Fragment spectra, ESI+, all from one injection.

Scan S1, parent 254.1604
87.042;0.01,89.061;0.01,109.075;0.01,
117.044;0.01,125.070;0.02,126.074;0.01,
153.036;0.01,163.085;0.01,166.145;0.01,
167.118;0.07 <C9H15N2O+ (C2H5N3O lost)>,168.122;0.01,176.928;0.01,
182.079;0.01,185.103;0.01,192.044;0.01,
193.097;0.01,194.127;0.03 <C10H16N3O+ (CH4N2O lost)>,195.111;0.59 <C10H15N2O2+ (CH5N3 lost)>,
196.092;0.01,196.115;0.06,202.995;0.01,
212.142;0.02,212.999;0.01,220.104;0.01,
237.137;0.03,238.143;0.01,254.160;1.00 <C11H20N5O2+ (precursor)>
Annotation: [M+H]+ of C11H19N5O2; a weak lead is Verpacamide A, NC(N)=NCCCC1NC(=O)C2CCCN2C1=O or something close to it. Class: Carboxylic acids and derivatives. Confidence 0.58. Retention time: 70 s.
Ranked candidates for C11H19N5O2 [M+H]+: Verpacamide A, NC(N)=NCCCC1NC(=O)C2CCCN2C1=O, p=0.58; not listed, p=0.42

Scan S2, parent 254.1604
98.057;0.01,124.075;0.01,125.012;0.01,
125.069;0.04,140.061;0.01,166.140;0.02,
167.117;0.09 <C9H15N2O+ (C2H5N3O lost)>,193.094;0.01,194.131;0.03,
195.073;0.02,195.111;0.55 <C10H15N2O2+ (CH5N3 lost)>,196.115;0.10,
220.110;0.01,222.787;0.01,229.994;0.01,
237.132;0.04 <C11H17N4O2+ (NH3 lost)>,238.120;0.01,252.157;0.01,
254.160;1.00
Annotation: [M+H]+ of C11H19N5O2; a weak lead is Verpacamide A, NC(N)=NCCCC1NC(=O)C2CCCN2C1=O or something close to it. Class: Carboxylic acids and derivatives. Confidence 0.58. Retention time: 72 s.
Ranked candidates for C11H19N5O2 [M+H]+: Verpacamide A, NC(N)=NCCCC1NC(=O)C2CCCN2C1=O, p=0.58; not listed, p=0.42

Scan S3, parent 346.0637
83.054;0.05,84.031;0.04,96.043;0.06 <C5H6NO+>,
98.999;0.06,102.032;0.10 <C7H4N+>,126.011;0.46 <C4H4N3S+>,
127.017;0.09,143.023;0.08,144.023;0.07,
156.020;0.07 <C5H6N3OS+ (C6H10N2O3S lost)>,163.125;0.04,176.020;0.06,
196.052;0.10 <C8H10N3OS+ (C3H6N2O3S lost)>,200.927;0.05,201.043;0.74 <C6H9N4O2S+ (C5H7NO2S lost)>,
202.047;0.07,228.014;0.05 <C9H10NO2S2+ (C2H6N4O2 lost)>,237.992;0.08,
246.980;0.05,255.036;0.19 <C9H11N4OS2+ (C2H5NO3 lost)>,268.091;0.07,
270.063;0.05 <C9H12N5O3S+ (C2H4OS lost)>,299.025;0.38 <C10H11N4O3S2+ (CH5NO lost)>,300.026;0.13,
301.021;0.06,321.034;0.05,328.059;0.12,
346.063;1.00 <C11H16N5O4S2+ (precursor)>
Annotation: Ion C11H16N5O4S2+, likely [M+H]+ of C11H15N5O4S2; structure open. Class: Carboxylic acids and derivatives. A better scan would help confirm this. Confidence 0.90. Retention time: 77 s.
Ranked candidates for C11H15N5O4S2 [M+H]+: CON=C(C(=O)NCC1NC(C(=O)O)CS1)c1csc(N)n1 (in silico), p=0.14; not listed, p=0.86

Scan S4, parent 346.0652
85.039;0.11 <C3H5N2O+>,102.038;0.04,111.052;0.06,
125.001;0.07,126.011;0.67 <C4H4N3S+>,127.005;0.04,
127.026;0.04,143.026;0.27 <C5H7N2OS+>,152.036;0.04 <C4H10NO3S+ (C7H6N4OS lost)>,
156.024;0.04,166.012;0.04 <C7H4NO4+ (C4H12N4S2 lost)>,167.084;0.04,
172.012;0.05,176.025;0.04 <C8H6N3S+ (C3H10N2O4S lost)>,182.032;0.06,
189.030;0.05,201.042;1.00 <C6H9N4O2S+ (C5H7NO2S lost)>,202.044;0.08,
213.046;0.04,231.089;0.05 <C8H15N4O2S+ (C3HNO2S lost)>,255.036;0.11 <C9H11N4OS2+ (C2H5NO3 lost)>,
255.116;0.04,263.068;0.05,268.091;0.07,
299.025;0.20 <C10H11N4O3S2+ (CH5NO lost)>,300.053;0.04 <C10H14N5O2S2+ (CH2O2 lost)>,327.209;0.06,
346.061;0.84 <C11H16N5O4S2+ (precursor)>
Annotation: Ion C11H16N5O4S2+, likely [M+H]+ of C11H15N5O4S2; structure open. Class: Carboxylic acids and derivatives. Confidence 0.90. Retention time: 78 s.
Ranked candidates for C11H15N5O4S2 [M+H]+: CON=C(C(=O)NCC1NC(C(=O)O)CS1)c1csc(N)n1 (in silico), p=0.18; not listed, p=0.82

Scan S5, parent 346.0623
100.021;0.08 <C4H6NS+>,102.035;0.04 <C4H8NS+>,110.061;0.05 <C6H8NO+>,
118.031;0.05 <C4H8NOS+>,125.004;0.09 <C6H5OS+>,126.011;0.33 <C4H4N3S+>,
126.051;0.04,127.009;0.04,140.032;0.05 <C6H6NO3+>,
140.996;0.05,143.026;0.20 <C5H7N2OS+>,145.017;0.04,
156.023;0.12,172.946;0.04 <C4HN2O2S2+ (C7H15N3O2 lost)>,189.033;0.04,
201.042;1.00 <C6H9N4O2S+ (C5H7NO2S lost)>,202.044;0.06,224.926;0.05,
250.073;0.04 <C10H12N5OS+ (CH4O3S lost)>,255.029;0.07,299.029;0.18,
326.182;0.06,327.190;0.06,328.052;0.08 <C11H14N5O3S2+ (H2O lost)>,
330.138;0.04,330.181;0.05,338.083;0.04,
346.064;0.65 <C11H16N5O4S2+ (precursor)>
Annotation: Ion C11H16N5O4S2+, likely [M+H]+ of C11H15N5O4S2; structure open. Class: Carboxylic acids and derivatives. A better scan would help confirm this. Confidence 0.90. Retention time: 79 s.
Ranked candidates for C11H15N5O4S2 [M+H]+: CON=C(C(=O)NCC1NC(C(=O)O)CS1)c1csc(N)n1 (in silico), p=0.14; not listed, p=0.86

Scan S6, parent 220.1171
90.054;0.12 <C3H8NO2+ (C6H10O3 lost)>,96.079;0.05 <C6H10N+ (C3H8O5 lost)>,103.074;0.04 <C5H11O2+ (C4H7NO3 lost)>,
116.033;0.05 <C4H6NO3+ (C5H12O2 lost)>,124.085;0.06,131.000;0.05,
158.116;0.07 <C8H16NO2+ (CH2O3 lost)>,175.030;0.04,175.084;0.07,
181.863;0.07,184.092;0.06,194.132;0.04,
202.105;0.36 <C9H16NO4+ (H2O lost)>,203.020;0.04,203.107;0.08,
212.990;0.06,217.967;0.05,218.086;0.06,
220.116;1.00 <C9H18NO5+ (precursor)>
Annotation: Ion C9H18NO5+, likely [M+H]+ of C9H17NO5; structure open. Confidence 0.81. Retention time: 81 s.
Ranked candidates for C9H17NO5 [M+H]+: pantothenic acid, CC(C)(CO)C(O)C(=O)NCCC(=O)O, p=0.33; Hyacinthacine c4, CC1C(O)C(O)C2C(O)C(O)C(CO)N12, p=0.04; not listed, p=0.63

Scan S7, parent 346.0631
85.043;0.08,100.023;0.11,125.003;0.18,
126.010;0.24 <C4H4N3S+>,126.094;0.06,143.025;0.33,
144.019;0.06,145.018;0.10,149.013;0.07,
155.046;0.07,167.082;0.06,195.975;0.06,
196.050;0.14,201.042;1.00 <C6H9N4O2S+ (C5H7NO2S lost)>,202.040;0.08,
214.024;0.08,238.013;0.11,255.040;0.10 <C10H11N2O4S+ (CH5N3S lost)>,
268.074;0.08 <C11H14N3O3S+ (H2N2OS lost)>,271.042;0.07,283.068;0.06,
299.026;0.25 <C10H11N4O3S2+ (CH5NO lost)>,300.019;0.08 <C9H10N5O3S2+ (C2H6O lost)>,301.027;0.11,
327.206;0.10,328.062;0.10,344.143;0.06,
346.061;0.71 <C11H16N5O4S2+ (precursor)>
Annotation: Ion C11H16N5O4S2+, likely [M+H]+ of C11H15N5O4S2; structure open. Class: Carboxylic acids and derivatives. A better scan would help confirm this. Confidence 0.90. Retention time: 81 s.
Ranked candidates for C11H15N5O4S2 [M+H]+: CON=C(C(=O)NCC1NC(C(=O)O)CS1)c1csc(N)n1 (in silico), p=0.14; not listed, p=0.86

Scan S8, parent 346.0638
85.039;0.06 <C3H5N2O+>,100.019;0.10 <C4H6NS+>,102.037;0.09 <C4H8NS+>,
118.077;0.04,126.010;0.49 <C4H4N3S+>,132.009;0.06 <C4H6NO2S+>,
143.026;0.13 <C5H7N2OS+>,156.023;0.21,195.035;0.06 <C4H11N4OS2+ (C7H5NO3 lost)>,
196.056;0.05,201.045;0.98,213.051;0.04,
219.036;0.04,255.035;0.16 <C9H11N4OS2+ (C2H5NO3 lost)>,255.948;0.04,
268.085;0.07 <C10H14N5O2S+ (CH2O2S lost)>,299.026;0.23 <C10H11N4O3S2+ (CH5NO lost)>,300.028;0.10,
301.027;0.06,302.081;0.06,312.800;0.04,
327.025;0.04,327.170;0.04,328.059;0.12,
329.048;0.05,330.893;0.04,344.172;0.05,
346.062;1.00 <C11H16N5O4S2+ (precursor)>
Annotation: Ion C11H16N5O4S2+, likely [M+H]+ of C11H15N5O4S2; structure open. Class: Carboxylic acids and derivatives. Confidence 0.91. Retention time: 83 s.
Ranked candidates for C11H15N5O4S2 [M+H]+: CON=C(C(=O)NCC1NC(C(=O)O)CS1)c1csc(N)n1 (in silico), p=0.18; not listed, p=0.82

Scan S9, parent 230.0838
114.966;0.11,125.006;0.32 <C6H5OS+ (C4H11NO2 lost)>,126.012;0.12,
130.082;0.13,142.085;0.06 <C7H12NO2+ (C3H4OS lost)>,146.959;0.06,
160.927;0.06,175.112;0.09,184.933;0.05,
185.026;1.00 <C8H9O3S+ (C2H7N lost)>,200.061;0.14
Annotation: Best ion formula, uncertain: C10H16NO3S+. Confidence 0.55. Retention time: 83 s.

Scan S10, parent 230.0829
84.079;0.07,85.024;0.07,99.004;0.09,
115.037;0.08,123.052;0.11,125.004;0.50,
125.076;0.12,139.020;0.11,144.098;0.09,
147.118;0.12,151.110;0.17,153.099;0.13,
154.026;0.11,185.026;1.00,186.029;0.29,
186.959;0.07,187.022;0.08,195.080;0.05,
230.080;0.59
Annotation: Mass differences fit C2H7N to 185.026, C3H9NO2 to 139.020. Small ions: 84.079 C5H10N+. Formula candidates: C10H16NO3S+ (score 0.17, explains 43%). Retention time: 84 s.

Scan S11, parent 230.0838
85.027;0.23 <C4H5O2+ (C6H11NOS lost)>,118.048;0.06 <C4H8NO3+ (C6H8S lost)>,125.005;0.40 <C6H5OS+ (C4H11NO2 lost)>,
128.004;0.05,139.014;0.05,149.109;0.05,
168.133;0.07,174.967;0.05,176.964;0.04,
182.893;0.05,185.026;1.00 <C8H9O3S+ (C2H7N lost)>,187.023;0.08,
215.021;0.07,230.084;0.12 <C10H16NO3S+ (precursor)>
Annotation: Best ion formula, uncertain: C10H16NO3S+. Confidence 0.55. Retention time: 85 s.

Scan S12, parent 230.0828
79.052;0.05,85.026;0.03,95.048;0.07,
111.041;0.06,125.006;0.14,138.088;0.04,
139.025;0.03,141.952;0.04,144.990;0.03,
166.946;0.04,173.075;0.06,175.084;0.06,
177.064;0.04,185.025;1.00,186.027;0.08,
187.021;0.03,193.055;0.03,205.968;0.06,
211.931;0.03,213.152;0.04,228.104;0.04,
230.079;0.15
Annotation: Mass differences fit C2H7N to 185.025. Formula candidates: C10H16NO3S+ (score 0.14, explains 46%). Retention time: 86 s.

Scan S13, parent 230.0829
81.032;0.03,84.080;0.03,85.028;0.19 <C4H5O2+ (C6H11NOS lost)>,
111.051;0.05,125.004;0.16 <C6H5OS+ (C4H11NO2 lost)>,126.003;0.06,
130.085;0.04 <C6H12NO2+ (C4H4OS lost)>,139.005;0.05,139.021;0.04,
142.966;0.03,159.090;0.03,159.966;0.05,
173.084;0.04,182.112;0.03,185.025;1.00 <C8H9O3S+ (C2H7N lost)>,
186.032;0.13,194.940;0.03,230.084;0.13 <C10H16NO3S+ (precursor)>
Annotation: Best ion formula, uncertain: C10H16NO3S+. Confidence 0.55. Retention time: 87 s.

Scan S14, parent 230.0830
85.027;0.10 <C4H5O2+ (C6H11NOS lost)>,100.998;0.04,101.058;0.04,
118.935;0.03,125.005;0.24 <C6H5OS+ (C4H11NO2 lost)>,126.007;0.05,
126.999;0.03,132.979;0.05,171.118;0.03,
173.064;0.04,176.051;0.03,185.025;1.00 <C8H9O3S+ (C2H7N lost)>,
185.055;0.03,186.031;0.05,200.989;0.03,
205.973;0.07,213.115;0.03,213.157;0.03,
213.926;0.02,225.035;0.04,230.081;0.20 <C10H16NO3S+ (precursor)>
Annotation: Best ion formula, uncertain: C10H16NO3S+. This ion alone may not settle the call. Confidence 0.53. Retention time: 88 s.

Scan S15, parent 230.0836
85.027;0.23 <C4H5O2+ (C6H11NOS lost)>,111.043;0.06 <C6H7O2+ (C4H9NOS lost)>,121.025;0.05,
123.032;0.05,125.006;0.40 <C6H5OS+ (C4H11NO2 lost)>,126.020;0.07 <C2H8NO3S+ (C8H8 lost)>,
128.039;0.05,139.021;0.10 <C7H7OS+ (C3H9NO2 lost)>,143.974;0.04 <C4H2NO3S+ (C6H14 lost)>,
144.095;0.03,166.032;0.04,167.922;0.03,
173.085;0.05,185.024;1.00 <C8H9O3S+ (C2H7N lost)>,186.031;0.20,
187.021;0.03,189.967;0.04,194.957;0.05,
197.074;0.03,214.110;0.05,230.081;0.30 <C10H16NO3S+ (precursor)>
Annotation: Best ion formula, uncertain: C10H16NO3S+. Confidence 0.55. Retention time: 91 s.

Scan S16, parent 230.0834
83.050;0.03,84.954;0.04,85.027;0.17 <C4H5O2+ (C6H11NOS lost)>,
105.032;0.02,111.044;0.07 <C6H7O2+ (C4H9NOS lost)>,116.070;0.03,
125.005;0.23 <C6H5OS+ (C4H11NO2 lost)>,126.012;0.03,132.102;0.03,
137.075;0.04,145.927;0.03,151.042;0.03,
173.079;0.16,185.025;1.00 <C8H9O3S+ (C2H7N lost)>,186.028;0.08,
187.027;0.02,210.923;0.03,226.135;0.02
Annotation: Best ion formula, uncertain: C10H16NO3S+. Confidence 0.55. Retention time: 93 s.

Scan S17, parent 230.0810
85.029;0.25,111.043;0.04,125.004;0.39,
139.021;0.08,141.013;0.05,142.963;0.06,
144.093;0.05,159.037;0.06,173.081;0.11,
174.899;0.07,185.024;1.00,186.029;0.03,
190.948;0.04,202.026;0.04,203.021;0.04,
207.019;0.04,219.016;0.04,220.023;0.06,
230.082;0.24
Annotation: Best ion formula, uncertain: C13H12NO3+. This ion alone may not settle the call. Retention time: 97 s.

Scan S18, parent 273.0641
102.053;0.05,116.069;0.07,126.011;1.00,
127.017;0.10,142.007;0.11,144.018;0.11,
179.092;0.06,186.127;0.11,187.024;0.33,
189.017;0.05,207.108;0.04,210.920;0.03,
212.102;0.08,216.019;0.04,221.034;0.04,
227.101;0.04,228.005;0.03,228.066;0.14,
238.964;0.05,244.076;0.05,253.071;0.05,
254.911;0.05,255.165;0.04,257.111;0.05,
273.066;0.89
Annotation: Small ions: 116.069 C5H10NO2+. Formula candidates: C9H13N4O4S+ (score 0.22, explains 66%). Retention time: 107 s.

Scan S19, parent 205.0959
95.054;0.08,117.057;0.06,118.066;0.17,
132.076;0.06,143.069;0.05,145.045;0.06,
146.059;0.36 <C9H8NO+ (C2H5NO lost)>,159.091;0.06 <C10H11N2+ tryptophan immonium>,170.061;0.12,
176.016;0.05,187.928;0.05,188.068;1.00 <C11H10NO2+ (NH3 lost)>,
189.073;0.05,198.136;0.06,205.098;0.13 <C11H13N2O2+ (precursor)>
Annotation: [M+H]+ of C11H12N2O2, probably Tryptophan, NC(Cc1c[nH]c2ccccc12)C(=O)O. Class: Indoles and derivatives. A better scan would help confirm this. Confidence 0.87. Retention time: 115 s.
Ranked candidates for C11H12N2O2 [M+H]+: Tryptophan, NC(Cc1c[nH]c2ccccc12)C(=O)O, p=0.87; not listed, p=0.13

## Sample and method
Organism or sample type: Homo sapiens
MS platform: maXis
Preparation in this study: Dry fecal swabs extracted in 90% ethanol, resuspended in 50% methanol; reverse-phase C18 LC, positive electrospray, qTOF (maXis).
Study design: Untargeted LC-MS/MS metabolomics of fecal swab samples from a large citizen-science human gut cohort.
Material: feces
Clinical group: unhealthy (not otherwise specified)
Extract: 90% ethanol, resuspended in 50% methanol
Dataset: AmericanGut3K dataset
